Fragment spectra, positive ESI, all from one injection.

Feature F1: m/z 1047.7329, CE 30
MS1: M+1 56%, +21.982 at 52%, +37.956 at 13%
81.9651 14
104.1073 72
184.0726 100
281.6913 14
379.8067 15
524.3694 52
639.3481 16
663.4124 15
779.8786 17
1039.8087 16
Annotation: Ion formula C52H109N2O14P2+; adduct and structure open. Another ion of the same compound would help confirm this. Retention time: 106 s.

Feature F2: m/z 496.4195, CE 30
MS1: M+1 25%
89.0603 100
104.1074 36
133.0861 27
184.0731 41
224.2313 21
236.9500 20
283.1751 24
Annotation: No formula scored well. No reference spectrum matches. Retention time: 106 s.

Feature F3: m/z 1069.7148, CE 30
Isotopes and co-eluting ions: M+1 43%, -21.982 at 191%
101.0419 56
104.1072 100 "C5H14NO+"
352.2850 59
402.1735 68
456.1895 74
475.2979 64
623.9119 69
Annotation: Ion formula C52H108N2NaO14P2+; adduct and structure open. This scan alone may not settle the call. (p = 0.97). Retention time: 106 s.

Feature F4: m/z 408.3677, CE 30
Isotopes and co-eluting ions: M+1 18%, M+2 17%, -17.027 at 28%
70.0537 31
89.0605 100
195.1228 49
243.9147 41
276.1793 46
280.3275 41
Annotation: C22H50NO5+; most likely C22H46O5 as [M+NH4]+. No structure assigned. Some main peaks are unassigned, so the spectrum may be mixed. Retention time: 108 s.

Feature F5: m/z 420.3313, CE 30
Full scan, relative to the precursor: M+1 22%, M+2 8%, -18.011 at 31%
76.0136 9
88.1127 23
99.8920 9
103.9832 12
171.1382 100 "C10H19O2+"
208.0947 11
230.8558 11
380.3896 12
Annotation: Tentative composition C22H46NO6+. (p = 0.55). Retention time: 108 s.

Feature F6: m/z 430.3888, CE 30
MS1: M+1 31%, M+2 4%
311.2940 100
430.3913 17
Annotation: Ion formula C25H52NO4+; adduct and structure open. This scan alone may not settle the call. Retention time: 109 s.

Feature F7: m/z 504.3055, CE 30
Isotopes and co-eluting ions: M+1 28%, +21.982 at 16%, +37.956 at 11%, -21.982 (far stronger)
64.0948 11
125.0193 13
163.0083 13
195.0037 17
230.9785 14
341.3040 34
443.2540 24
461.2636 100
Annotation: Ion formula C23H48NNaO7P+; adduct and structure open. This scan alone may not settle the call. Retention time: 109 s.

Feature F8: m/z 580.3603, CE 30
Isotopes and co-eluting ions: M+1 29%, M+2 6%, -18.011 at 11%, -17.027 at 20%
57.0708 18 "C4H9+"
71.0500 21 "C4H7O+"
71.0862 22 "C5H11+"
74.9548 17
78.0245 15
80.9397 21
99.0446 53 "C5H7O2+"
144.1428 18
152.8041 19
157.1250 17
168.8196 18
282.7721 21
347.1471 21 "C12H28O9P+"
439.3438 100 "C26H47O5+"
528.9310 22
Annotation: Ion formula C28H55NO9P+; adduct and structure open. This scan alone may not settle the call. (p = 0.98). Retention time: 109 s.

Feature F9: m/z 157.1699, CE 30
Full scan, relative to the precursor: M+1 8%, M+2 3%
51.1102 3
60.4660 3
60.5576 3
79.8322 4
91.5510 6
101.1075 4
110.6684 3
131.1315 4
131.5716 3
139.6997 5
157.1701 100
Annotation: Ion formula C9H21N2+; adduct and structure open. This scan alone may not settle the call. Retention time: 110 s.

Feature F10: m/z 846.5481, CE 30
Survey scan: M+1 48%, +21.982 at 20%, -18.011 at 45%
86.0969 9 "C5H12N+"
135.0185 6
184.0732 100 "C9H12O4+•"
283.2217 6
704.0140 7
790.7920 7
824.7776 6
Annotation: Tentative composition C44H81NO12P+. (p = 0.79). Retention time: 110 s.

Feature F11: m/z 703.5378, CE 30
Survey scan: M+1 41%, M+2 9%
89.0601 8
93.1319 6
161.8684 5
184.0734 100 "C5H15NO4P+"
524.0892 6
641.3326 6
Annotation: Probably PC O-30:3, C38H72NO7P, as [M+NH4]+. (p = 0.72). Retention time: 110 s.

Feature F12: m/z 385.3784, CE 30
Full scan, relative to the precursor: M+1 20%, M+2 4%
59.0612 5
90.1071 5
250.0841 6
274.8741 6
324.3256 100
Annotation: C23H49N2O2+; most likely C23H48N2O2 as [M+H]+. No structure assigned. Retention time: 110 s.

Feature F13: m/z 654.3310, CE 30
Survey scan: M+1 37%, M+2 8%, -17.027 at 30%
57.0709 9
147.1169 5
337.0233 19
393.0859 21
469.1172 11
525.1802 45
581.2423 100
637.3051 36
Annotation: Tentative composition C33H54NO8P2+. This scan alone may not settle the call. Retention time: 111 s.

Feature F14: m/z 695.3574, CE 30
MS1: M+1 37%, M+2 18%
59.0613 100 "C2H7N2+"
Annotation: Tentative composition C35H57N2O8P2+. Another ion of the same compound would help confirm this. (p = 0.66). Retention time: 111 s.

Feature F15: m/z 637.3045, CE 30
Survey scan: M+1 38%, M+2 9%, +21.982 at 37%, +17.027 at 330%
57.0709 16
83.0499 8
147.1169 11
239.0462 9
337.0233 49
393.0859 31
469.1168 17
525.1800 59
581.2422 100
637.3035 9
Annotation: Tentative composition C33H51O8P2+. Another ion of the same compound would help confirm this. Retention time: 111 s.

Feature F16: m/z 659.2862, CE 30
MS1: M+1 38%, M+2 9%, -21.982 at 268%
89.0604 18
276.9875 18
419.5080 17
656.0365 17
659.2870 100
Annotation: Tentative composition C33H50NaO8P2+. Another ion of the same compound would help confirm this. Retention time: 112 s.

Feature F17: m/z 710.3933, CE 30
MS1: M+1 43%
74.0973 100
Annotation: Formula candidates: C33H60NO15+ 0.37. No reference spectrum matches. Retention time: 112 s.

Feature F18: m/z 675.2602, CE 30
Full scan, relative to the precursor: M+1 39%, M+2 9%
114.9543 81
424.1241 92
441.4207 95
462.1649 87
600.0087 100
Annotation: Tentative composition C33H50KO8P2+. Another ion of the same compound would help confirm this. Some main peaks are unassigned, so the spectrum may be mixed. Retention time: 112 s.

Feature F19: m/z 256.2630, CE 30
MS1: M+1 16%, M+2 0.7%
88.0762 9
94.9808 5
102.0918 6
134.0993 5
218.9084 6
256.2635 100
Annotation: Ion formula C16H34NO+; adduct and structure open. Retention time: 114 s.

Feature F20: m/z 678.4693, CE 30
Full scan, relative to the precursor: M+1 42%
81.9249 4
110.0934 4
184.0734 100 "C5H15NO4P+"
256.1924 5 "C14H26NO3+"
532.1482 5
581.2449 6
617.9480 5
618.1801 15
Annotation: C35H69NO9P+; most likely C35H68NO9P as [M+H]+. No structure assigned. Likely class: Glycerophospholipids. This scan alone may not settle the call. (p = 0.77). Retention time: 114 s.

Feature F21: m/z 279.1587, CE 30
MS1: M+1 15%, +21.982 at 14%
50.3405 9
52.5564 10
53.3010 9
66.7610 10
81.0706 15 "C6H9+"
86.7866 11
98.5470 10
149.0235 100 "C8H5O3+"
156.8898 11
177.3160 11
200.6071 11
Annotation: Ion formula C16H23O4+; adduct and structure open. (p = 1.00). Retention time: 114 s.
Ranked candidates for C16H22O4 [M+H]+: Diisobutyl phthalate, CC(C)COC(=O)c1ccccc1C(=O)OCC(C)C 0.27 | Dibutyl phthalate, CCCCOC(=O)c1ccccc1C(=O)OCCCC 0.06 | Octyl hydrogen phthalate, CCCCCCCCOC(=O)c1ccccc1C(=O)O 0.04 | none of these 0.63

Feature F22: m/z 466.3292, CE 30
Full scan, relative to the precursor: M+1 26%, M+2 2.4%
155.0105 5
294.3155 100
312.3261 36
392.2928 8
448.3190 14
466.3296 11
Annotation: Ion formula C23H49NO6P+; adduct and structure open. Retention time: 115 s.

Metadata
Species: Homo sapiens
Mass spectrometer: Thermo Q Exactive Orbitrap
Method: reversed-phase C18, positive mode
Clinical group: maple syrup urine disease
Material: whole blood
Extract: methanol
Sample metadata: chromatography: Reversed phase; Phenomenex Kinetex C18 (30 x 2.1mm,1.7um); sample source: Whole blood
Dataset: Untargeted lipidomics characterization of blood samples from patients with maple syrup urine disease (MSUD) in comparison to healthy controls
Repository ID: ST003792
